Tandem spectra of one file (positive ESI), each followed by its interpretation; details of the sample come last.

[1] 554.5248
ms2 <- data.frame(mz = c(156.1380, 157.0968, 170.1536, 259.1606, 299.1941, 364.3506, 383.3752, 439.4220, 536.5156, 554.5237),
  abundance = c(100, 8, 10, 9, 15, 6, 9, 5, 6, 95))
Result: Candidate ion formulas, none certain: C33H68N3O3+ 0.11. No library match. Observed at 9.2 min.

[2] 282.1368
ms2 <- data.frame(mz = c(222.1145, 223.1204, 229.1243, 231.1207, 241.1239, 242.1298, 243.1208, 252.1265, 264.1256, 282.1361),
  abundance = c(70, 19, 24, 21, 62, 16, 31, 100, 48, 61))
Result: Losses from the precursor: H2O to 264.1256, CH2O to 252.1265, C2H4O2 to 222.1145. Candidate ion formulas, none certain: C13H21N3O2P+ 0.14. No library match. Observed at 9.2 min.

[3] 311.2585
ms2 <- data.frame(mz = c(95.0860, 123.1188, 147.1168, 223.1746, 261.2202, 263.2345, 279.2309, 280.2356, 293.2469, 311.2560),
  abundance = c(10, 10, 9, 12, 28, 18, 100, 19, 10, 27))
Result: Tentatively the lipid FA 18:2;O methyl ester (C19H34O3, [M+H]+). Confidence 0.58. Observed at 9.2 min.
Peak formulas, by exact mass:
  95.0860: C7H11+
  147.1168: C11H15+
  261.2202: C18H29O+ (CH6O2 lost)
  279.2309: C18H31O2+ (CH4O lost)
  293.2469: C19H33O2+ (H2O lost)
  311.2560: C19H35O3+ (precursor)

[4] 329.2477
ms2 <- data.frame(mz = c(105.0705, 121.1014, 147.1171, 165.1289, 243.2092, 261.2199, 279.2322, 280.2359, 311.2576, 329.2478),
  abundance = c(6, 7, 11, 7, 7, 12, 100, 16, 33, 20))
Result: Ion formula probably C22H33O2+. Confidence 0.73. Observed at 9.3 min.
Peak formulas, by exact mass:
  105.0705: C8H9+
  121.1014: C9H13+
  147.1171: C11H15+
  243.2092: C18H27+ (C4H6O2 lost)
  261.2199: C18H29O+ (C4H4O lost)
  279.2322: C18H31O2+ (C4H2 lost)
  329.2478: C22H33O2+ (precursor)

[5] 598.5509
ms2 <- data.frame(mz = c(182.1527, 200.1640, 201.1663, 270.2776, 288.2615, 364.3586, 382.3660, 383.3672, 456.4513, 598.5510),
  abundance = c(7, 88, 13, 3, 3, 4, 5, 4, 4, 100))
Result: Ion formula probably C35H72N3O4+. Confidence 0.50. Observed at 9.3 min.
Peak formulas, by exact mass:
  182.1527: C11H20NO+
  200.1640: C11H22NO2+
  364.3586: C24H46NO+
  382.3660: C24H48NO2+
  456.4513: C27H58N3O2+
  598.5510: C35H72N3O4+ (precursor)

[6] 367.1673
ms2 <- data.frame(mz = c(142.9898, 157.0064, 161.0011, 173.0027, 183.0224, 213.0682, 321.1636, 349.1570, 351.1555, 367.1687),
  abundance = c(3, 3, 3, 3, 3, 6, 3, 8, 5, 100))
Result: Losses from the precursor: H2O to 349.1570. Formula: undetermined. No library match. Observed at 9.4 min.

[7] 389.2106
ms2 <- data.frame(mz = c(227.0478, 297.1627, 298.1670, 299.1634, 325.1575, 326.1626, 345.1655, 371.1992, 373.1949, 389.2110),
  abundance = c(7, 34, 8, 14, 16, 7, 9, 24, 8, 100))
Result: Losses from the precursor: H2O to 371.1992. Formula: undetermined. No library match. Observed at 9.4 min.

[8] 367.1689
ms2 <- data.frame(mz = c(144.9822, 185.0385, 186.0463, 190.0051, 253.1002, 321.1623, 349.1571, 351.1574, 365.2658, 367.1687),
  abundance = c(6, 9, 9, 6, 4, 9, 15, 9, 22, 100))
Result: Losses from the precursor: H2O to 349.1571, CH2O2 to 321.1623. Formula: undetermined. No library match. Observed at 9.4 min.

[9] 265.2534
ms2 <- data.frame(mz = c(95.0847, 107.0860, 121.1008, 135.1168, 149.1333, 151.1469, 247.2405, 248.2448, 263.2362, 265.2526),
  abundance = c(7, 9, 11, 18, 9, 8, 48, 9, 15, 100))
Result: The ion is C18H33O+. Likely class: Fatty Acyls. Confidence 1.00. Observed at 9.4 min.
Peak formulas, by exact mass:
  95.0847: C7H11+
  107.0860: C8H11+
  121.1008: C9H13+
  135.1168: C10H15+
  149.1333: C11H17+
  247.2405: C18H31+ (H2O lost)
  265.2526: C18H33O+ (precursor)

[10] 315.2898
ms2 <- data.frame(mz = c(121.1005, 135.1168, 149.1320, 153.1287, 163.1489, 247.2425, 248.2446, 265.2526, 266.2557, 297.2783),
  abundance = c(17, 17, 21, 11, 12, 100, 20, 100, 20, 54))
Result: [M+H]+ of C19H38O3; a weak lead is methyl 11-hydroxyoctadecanoate, CCCCCCCC(O)CCCCCCCCCC(=O)OC or something close to it. Confidence 0.53. Observed at 9.5 min.
Peak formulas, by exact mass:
  121.1005: C9H13+
  135.1168: C10H15+
  149.1320: C11H17+
  163.1489: C12H19+
  247.2425: C18H31+ (CH8O3 lost)
  265.2526: C18H33O+ (CH6O2 lost)
  297.2783: C19H37O2+ (H2O lost)
Structure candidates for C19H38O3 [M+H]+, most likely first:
  methyl 10-hydroxyoctadecanoate, CCCCCCCCC(O)CCCCCCCCC(=O)OC: 15%
  methyl 11-hydroxyoctadecanoate, CCCCCCCC(O)CCCCCCCCCC(=O)OC: 11%
  Methyl 12-hydroxyoctadecanoate, CCCCCCC(O)CCCCCCCCCCC(=O)OC: 9%
  methyl 13-hydroxyoctadecanoate, CCCCCC(O)CCCCCCCCCCCC(=O)OC: 9%
  methyl (9R)-9-hydroxyoctadecanoate, CCCCCCCCCC(O)CCCCCCCC(=O)OC: 9%
  not listed: 47%

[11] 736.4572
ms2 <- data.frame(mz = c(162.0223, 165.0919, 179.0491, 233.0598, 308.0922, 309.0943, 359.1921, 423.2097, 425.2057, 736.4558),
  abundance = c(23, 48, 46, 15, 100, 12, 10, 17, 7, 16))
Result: C39H66N3O8S+; most likely C39H65N3O8S as [M+H]+. No structure assigned. Confidence 0.88. Observed at 9.6 min.
Peak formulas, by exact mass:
  162.0223: C5H8NO3S+
  423.2097: C21H31N2O7+
  736.4558: C39H66N3O8S+ (precursor)

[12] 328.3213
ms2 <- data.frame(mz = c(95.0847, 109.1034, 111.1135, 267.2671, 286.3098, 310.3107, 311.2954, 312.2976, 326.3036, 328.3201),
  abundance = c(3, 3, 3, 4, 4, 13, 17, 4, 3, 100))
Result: C20H42NO2+; most likely C20H41NO2 as [M+H]+. No structure assigned. Confidence 0.91. Observed at 9.6 min.
Peak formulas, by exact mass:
  95.0847: C7H11+
  267.2671: C18H35O+ (C2H7NO lost)
  286.3098: C18H40NO+ (C2H2O lost)
  310.3107: C20H40NO+ (H2O lost)
  311.2954: C20H39O2+ (NH3 lost)
  328.3201: C20H42NO2+ (precursor)
Structure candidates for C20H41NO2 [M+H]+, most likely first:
  NAE 18:0, CCCCCCCCCCCCCCCCCC(=O)NCCO: 30%
  not listed: 70%

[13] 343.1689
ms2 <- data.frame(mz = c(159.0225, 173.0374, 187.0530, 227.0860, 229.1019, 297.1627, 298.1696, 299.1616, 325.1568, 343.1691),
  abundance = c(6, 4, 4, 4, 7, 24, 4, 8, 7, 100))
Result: Losses from the precursor: H2O to 325.1568, CH2O2 to 297.1627. Formula: undetermined. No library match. Observed at 9.6 min.

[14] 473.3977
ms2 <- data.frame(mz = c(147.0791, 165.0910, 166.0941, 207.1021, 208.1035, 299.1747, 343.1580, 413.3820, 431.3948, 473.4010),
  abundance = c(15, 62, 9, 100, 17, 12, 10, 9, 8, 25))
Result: Likely alpha-TOCHOPHERYL ACETATE, CC(=O)Oc1c(C)c(C)c2c(c1C)CCC(C)(CCCC(C)CCCC(C)CCCC(C)C)O2 or a close isomer (C31H52O3, [M+H]+). This scan alone may not settle the call. Confidence 0.82. Observed at 9.6 min.
Peak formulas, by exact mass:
  165.0910: C10H13O2+
  207.1021: C12H15O3+
  473.4010: C31H53O3+ (precursor)
Structure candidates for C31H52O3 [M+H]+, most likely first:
  alpha-TOCHOPHERYL ACETATE, CC(=O)Oc1c(C)c(C)c2c(c1C)CCC(C)(CCCC(C)CCCC(C)CCCC(C)C)O2: 47%
  CC(=O)Oc1c(C)c(C)c2c(c1C)CCC(C)(CCCCC(C)CCCC(C)CCC(C)C)O2: 15%
  CCC(CCCC(C)CCCC(C)C)CCC1(C)CCc2c(C)c(OC(C)=O)c(C)c(C)c2O1: 4%
  CCC(C)CCCC(C)CCCC(C)CCC1(C)CCc2c(C)c(OC(C)=O)c(C)c(C)c2O1: 3%
  not listed: 31%

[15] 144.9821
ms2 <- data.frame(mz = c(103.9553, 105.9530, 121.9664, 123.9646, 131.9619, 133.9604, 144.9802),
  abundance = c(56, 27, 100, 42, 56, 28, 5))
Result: Likely inorganic or metal-containing ion. Confidence 0.80. Observed at 9.7 min.

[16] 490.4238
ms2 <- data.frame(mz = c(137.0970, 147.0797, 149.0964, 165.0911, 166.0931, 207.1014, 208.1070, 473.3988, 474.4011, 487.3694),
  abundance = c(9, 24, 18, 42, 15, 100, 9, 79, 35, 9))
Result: Likely alpha-TOCHOPHERYL ACETATE, CC(=O)Oc1c(C)c(C)c2c(c1C)CCC(C)(CCCC(C)CCCC(C)CCCC(C)C)O2 or a close isomer (C31H52O3, [M+NH4]+). Likely class: Prenol lipids. Confidence 0.78. Observed at 9.7 min.
Peak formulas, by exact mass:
  147.0797: C10H11O+
  149.0964: C10H13O+
  165.0911: C10H13O2+
  207.1014: C12H15O3+
  473.3988: C31H53O3+ (NH3 lost)
Structure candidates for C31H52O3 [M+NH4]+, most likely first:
  alpha-TOCHOPHERYL ACETATE, CC(=O)Oc1c(C)c(C)c2c(c1C)CCC(C)(CCCC(C)CCCC(C)CCCC(C)C)O2: 78%
  not listed: 22%

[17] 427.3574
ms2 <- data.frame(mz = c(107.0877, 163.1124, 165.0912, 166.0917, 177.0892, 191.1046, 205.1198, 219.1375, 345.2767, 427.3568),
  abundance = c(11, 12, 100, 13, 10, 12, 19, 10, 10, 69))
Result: C29H47O2+; most likely C29H46O2 as [M+H]+. No structure assigned. Confidence 0.89. Observed at 9.7 min.
Peak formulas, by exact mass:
  163.1124: C11H15O+
  165.0912: C10H13O2+
  219.1375: C14H19O2+
  345.2767: C23H37O2+ (C6H10 lost)
  427.3568: C29H47O2+ (precursor)
Structure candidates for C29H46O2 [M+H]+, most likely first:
  CC(C)=CCCC(C)=CCCC(C)CCCC1(C)CCc2c(C)c(O)c(C)c(C)c2O1: 35%
  Cc1c(C)c2c(c(C)c1O)CCC(C)(CCCC(C)CC=CC(C)C=CCC(C)C)O2: 17%
  C=CC(C(C)CCC=C(C)CCCC(C)C)C1(C)CCc2c(C)c(O)c(C)c(C)c2O1: 9%
  not listed: 39%

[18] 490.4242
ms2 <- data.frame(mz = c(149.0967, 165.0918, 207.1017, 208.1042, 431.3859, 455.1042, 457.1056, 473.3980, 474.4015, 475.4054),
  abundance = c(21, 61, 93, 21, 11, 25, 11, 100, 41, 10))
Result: Likely alpha-TOCHOPHERYL ACETATE, CC(=O)Oc1c(C)c(C)c2c(c1C)CCC(C)(CCCC(C)CCCC(C)CCCC(C)C)O2 or a close isomer (C31H52O3, [M+NH4]+). Likely class: Prenol lipids. Confidence 0.78. Observed at 9.8 min.
Peak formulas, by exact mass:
  149.0967: C10H13O+
  165.0918: C10H13O2+
  207.1017: C12H15O3+
  431.3859: C29H51O2+ (C2H5NO lost)
  473.3980: C31H53O3+ (NH3 lost)
Structure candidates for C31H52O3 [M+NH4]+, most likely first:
  alpha-TOCHOPHERYL ACETATE, CC(=O)Oc1c(C)c(C)c2c(c1C)CCC(C)(CCCC(C)CCCC(C)CCCC(C)C)O2: 78%
  not listed: 22%

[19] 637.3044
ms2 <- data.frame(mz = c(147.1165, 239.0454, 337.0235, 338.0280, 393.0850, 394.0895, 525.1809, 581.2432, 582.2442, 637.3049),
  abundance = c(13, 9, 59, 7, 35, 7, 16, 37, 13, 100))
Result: Ion formula probably C33H51O8P2+. Confidence 0.58. Observed at 9.8 min.
Peak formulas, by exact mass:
  147.1165: C11H15+
  337.0235: C11H15O8P2+
  393.0850: C15H23O8P2+
  525.1809: C25H35O8P2+
  581.2432: C29H43O8P2+ (C4H8 lost)
  637.3049: C33H51O8P2+ (precursor)
Structure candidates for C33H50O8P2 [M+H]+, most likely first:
  CC(C)(C)c1ccc(OP2(=O)OCC3(CO2)COP(=O)(Oc2ccc(C(C)(C)C)cc2C(C)(C)C)OC3)c(C(C)(C)C)c1: 47%
  not listed: 53%

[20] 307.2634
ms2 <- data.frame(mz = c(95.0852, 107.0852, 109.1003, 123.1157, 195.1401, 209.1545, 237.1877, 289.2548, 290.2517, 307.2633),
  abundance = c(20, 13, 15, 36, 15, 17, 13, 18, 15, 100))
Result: The ion is C20H35O2+. Observed at 9.8 min.

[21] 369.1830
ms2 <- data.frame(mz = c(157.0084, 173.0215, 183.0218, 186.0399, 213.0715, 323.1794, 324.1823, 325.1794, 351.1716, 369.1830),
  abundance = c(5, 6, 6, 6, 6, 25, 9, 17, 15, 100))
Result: Ion formula probably C21H25N2O4+. This scan alone may not settle the call. Observed at 9.8 min.

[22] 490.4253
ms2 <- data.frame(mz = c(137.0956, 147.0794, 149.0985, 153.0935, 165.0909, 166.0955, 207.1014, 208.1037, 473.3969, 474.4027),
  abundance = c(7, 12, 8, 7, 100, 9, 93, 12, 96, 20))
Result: Likely alpha-TOCHOPHERYL ACETATE, CC(=O)Oc1c(C)c(C)c2c(c1C)CCC(C)(CCCC(C)CCCC(C)CCCC(C)C)O2 or a close isomer (C31H52O3, [M+NH4]+). Likely class: Prenol lipids. Confidence 0.79. Observed at 9.9 min.
Peak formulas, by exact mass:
  137.0956: C9H13O+
  147.0794: C10H11O+
  165.0909: C10H13O2+
  207.1014: C12H15O3+
  473.3969: C31H53O3+ (NH3 lost)
Structure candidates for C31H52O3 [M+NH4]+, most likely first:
  alpha-TOCHOPHERYL ACETATE, CC(=O)Oc1c(C)c(C)c2c(c1C)CCC(C)(CCCC(C)CCCC(C)CCCC(C)C)O2: 79%
  not listed: 21%

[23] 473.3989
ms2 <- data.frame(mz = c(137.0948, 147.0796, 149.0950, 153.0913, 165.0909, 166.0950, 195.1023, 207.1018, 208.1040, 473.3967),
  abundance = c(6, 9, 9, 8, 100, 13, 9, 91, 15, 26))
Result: [M+H]+ of C31H52O3; a weak lead is alpha-TOCHOPHERYL ACETATE, CC(=O)Oc1c(C)c(C)c2c(c1C)CCC(C)(CCCC(C)CCCC(C)CCCC(C)C)O2 or something close to it. Confidence 0.68. Observed at 9.9 min.
Peak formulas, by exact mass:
  147.0796: C10H11O+
  153.0913: C9H13O2+
  165.0909: C10H13O2+
  195.1023: C11H15O3+
  207.1018: C12H15O3+
  473.3967: C31H53O3+ (precursor)
Structure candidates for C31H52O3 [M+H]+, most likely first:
  alpha-TOCHOPHERYL ACETATE, CC(=O)Oc1c(C)c(C)c2c(c1C)CCC(C)(CCCC(C)CCCC(C)CCCC(C)C)O2: 68%
  CC(=O)Oc1c(C)c(C)c2c(c1C)CCC(C)(CCCCC(C)CCCC(C)CCC(C)C)O2: 3%
  not listed: 29%

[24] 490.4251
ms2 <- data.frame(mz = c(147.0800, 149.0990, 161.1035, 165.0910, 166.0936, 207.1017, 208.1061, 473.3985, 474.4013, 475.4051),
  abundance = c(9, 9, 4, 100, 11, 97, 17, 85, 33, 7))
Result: [M+NH4]+ of C31H52O3; a weak lead is alpha-TOCHOPHERYL ACETATE, CC(=O)Oc1c(C)c(C)c2c(c1C)CCC(C)(CCCC(C)CCCC(C)CCCC(C)C)O2 or something close to it. This scan alone may not settle the call. Confidence 0.60. Observed at 9.9 min.
Peak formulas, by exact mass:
  147.0800: C10H11O+
  165.0910: C10H13O2+
  207.1017: C12H15O3+
  473.3985: C31H53O3+ (NH3 lost)
Structure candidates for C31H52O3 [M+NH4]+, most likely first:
  alpha-TOCHOPHERYL ACETATE, CC(=O)Oc1c(C)c(C)c2c(c1C)CCC(C)(CCCC(C)CCCC(C)CCCC(C)C)O2: 30%
  CCCCCCCCCCCCCCCCC1(C)CCc2c(C)c(OC(C)=O)c(C)c(C)c2O1: 5%
  C=C(CCCC(C)CCCC(C)CCCC(C)C)CCc1c(C)c(OC(C)=O)c(C)c(C)c1O: 3%
  not listed: 62%

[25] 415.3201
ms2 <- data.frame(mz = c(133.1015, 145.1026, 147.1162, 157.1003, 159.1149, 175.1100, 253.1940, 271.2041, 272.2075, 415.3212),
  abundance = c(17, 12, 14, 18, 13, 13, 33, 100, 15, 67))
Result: Likely diosgenin, CC1CCC2(OC1)OC1CC3C4CC=C5CC(O)CCC5(C)C4CCC3(C)C1C2C or a close isomer (C27H42O3, [M+H]+). Confidence 0.76. Observed at 9.9 min.
Peak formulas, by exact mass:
  133.1015: C10H13+
  147.1162: C11H15+
  157.1003: C12H13+
  253.1940: C19H25+
  271.2041: C19H27O+
  415.3212: C27H43O3+ (precursor)
Structure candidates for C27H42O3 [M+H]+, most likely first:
  diosgenin, CC1CCC2(OC1)OC1CC3C4CC=C5CC(O)CCC5(C)C4CCC3(C)C1C2C: 43%
  CC1CCC2(OC1)OC1CC3C4CC(O)C5CC=CCC5(C)C4CCC3(C)C1C2C: 7%
  Pseudodiosgenin, CC1=C(CCC(C)CO)OC2CC3C4CC=C5CC(O)CCC5(C)C4CCC3(C)C12: 4%
  not listed: 46%

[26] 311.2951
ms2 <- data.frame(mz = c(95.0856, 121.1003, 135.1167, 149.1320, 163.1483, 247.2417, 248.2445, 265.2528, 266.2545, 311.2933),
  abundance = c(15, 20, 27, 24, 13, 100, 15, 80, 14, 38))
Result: Tentatively the lipid FA 18:1 ethyl ester (C20H38O2, [M+H]+). Confidence 0.51. Observed at 10.0 min.
Peak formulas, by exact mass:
  95.0856: C7H11+
  121.1003: C9H13+
  135.1167: C10H15+
  149.1320: C11H17+
  163.1483: C12H19+
  247.2417: C18H31+ (C2H8O2 lost)
  265.2528: C18H33O+ (C2H6O lost)
  311.2933: C20H39O2+ (precursor)

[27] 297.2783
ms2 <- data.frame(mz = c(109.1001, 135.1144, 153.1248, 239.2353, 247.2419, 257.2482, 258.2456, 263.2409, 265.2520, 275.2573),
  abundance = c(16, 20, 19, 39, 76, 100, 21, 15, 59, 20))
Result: Tentatively the lipid FA 18:1 methyl ester (C19H36O2, [M+H]+). This scan alone may not settle the call. Confidence 0.54. Observed at 10.0 min.
Peak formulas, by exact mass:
  247.2419: C18H31+ (CH6O2 lost)
  257.2482: C16H33O2+ (C3H4 lost)
  265.2520: C18H33O+ (CH4O lost)

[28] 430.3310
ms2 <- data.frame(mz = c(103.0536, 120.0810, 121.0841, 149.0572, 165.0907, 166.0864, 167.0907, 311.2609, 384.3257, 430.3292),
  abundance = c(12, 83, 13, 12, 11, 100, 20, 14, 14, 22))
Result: Tentatively the lipid FA 18:1 amide of phenylalanine (C27H43NO3, [M+H]+). Confidence 0.52. Observed at 10.0 min.
Peak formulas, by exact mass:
  103.0536: C8H7+
  120.0810: C8H10N+
  165.0907: C10H13O2+
  166.0864: C9H12NO2+
  311.2609: C22H33N+•
  384.3257: C26H42NO+ (CH2O2 lost)
  430.3292: C27H44NO3+ (precursor)

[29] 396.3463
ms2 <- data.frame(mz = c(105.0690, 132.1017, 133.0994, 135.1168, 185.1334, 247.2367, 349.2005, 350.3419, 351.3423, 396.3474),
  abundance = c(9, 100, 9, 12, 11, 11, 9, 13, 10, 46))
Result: C24H46NO3+; most likely C24H45NO3 as [M+H]+. No structure assigned. Confidence 0.87. Observed at 10.1 min.
Peak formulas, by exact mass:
  105.0690: C8H9+
  132.1017: C6H14NO2+
  135.1168: C10H15+
  185.1334: C14H17+
  350.3419: C23H44NO+ (CH2O2 lost)
  396.3474: C24H46NO3+ (precursor)

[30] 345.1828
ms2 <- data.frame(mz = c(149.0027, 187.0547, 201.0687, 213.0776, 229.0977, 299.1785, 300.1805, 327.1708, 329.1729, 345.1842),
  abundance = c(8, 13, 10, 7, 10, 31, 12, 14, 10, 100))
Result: Losses from the precursor: H2O to 327.1708. Formula: undetermined. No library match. Observed at 10.1 min.

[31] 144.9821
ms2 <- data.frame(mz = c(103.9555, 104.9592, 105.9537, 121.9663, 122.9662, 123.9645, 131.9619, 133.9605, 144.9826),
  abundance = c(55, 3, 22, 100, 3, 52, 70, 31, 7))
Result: Likely inorganic or metal-containing ion. Confidence 0.80. Observed at 10.2 min.

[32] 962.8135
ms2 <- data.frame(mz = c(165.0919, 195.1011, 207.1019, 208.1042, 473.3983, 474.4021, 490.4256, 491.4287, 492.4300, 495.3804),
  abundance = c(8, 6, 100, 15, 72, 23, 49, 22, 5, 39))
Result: [2M+NH4]+ of C31H52O3; a weak lead is alpha-TOCHOPHERYL ACETATE, CC(=O)Oc1c(C)c(C)c2c(c1C)CCC(C)(CCCC(C)CCCC(C)CCCC(C)C)O2 or something close to it. Likely class: Prenol lipids. Another ion of the same compound would help confirm this. Confidence 0.56. Observed at 10.2 min.
Peak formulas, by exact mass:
  195.1011: C11H15O3+
  207.1019: C12H15O3+
  473.3983: C31H53O3+
  490.4256: C31H56NO3+
  495.3804: C33H51O3+

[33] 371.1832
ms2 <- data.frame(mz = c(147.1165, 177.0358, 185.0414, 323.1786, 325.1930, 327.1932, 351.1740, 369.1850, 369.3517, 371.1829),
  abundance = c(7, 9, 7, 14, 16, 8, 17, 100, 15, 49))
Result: Ion formula probably C20H28NaO5+. Much of the strong signal is not assigned to this ion. Observed at 10.2 min.

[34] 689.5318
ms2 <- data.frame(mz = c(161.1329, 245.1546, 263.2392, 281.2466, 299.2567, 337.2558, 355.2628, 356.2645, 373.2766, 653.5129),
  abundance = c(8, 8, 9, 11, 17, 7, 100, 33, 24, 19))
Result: C42H73O7+; most likely C42H72O7 as [M+H]+. No structure assigned. Confidence 0.77. Observed at 10.3 min.
Peak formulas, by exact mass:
  161.1329: C12H17+
  245.1546: C16H21O2+
  281.2466: C18H33O2+
  299.2567: C18H35O3+
  355.2628: C24H35O2+
  653.5129: C42H69O5+ (2 H2O lost)
Structure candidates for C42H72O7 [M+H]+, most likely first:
  CCCCCCC(O)CC=CCCCCCCCC(=O)OC1CCC2(C)C(C1)CC(O)C1C2CC(O)C2(C)C(C(C)CCC(=O)O)CCC12 (in silico): 11%
  not listed: 89%

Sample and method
Source: Homo sapiens
Instrument: maXis
Study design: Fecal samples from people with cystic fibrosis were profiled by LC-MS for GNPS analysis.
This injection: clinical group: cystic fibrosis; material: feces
Dataset: CF Fecal study
Accession: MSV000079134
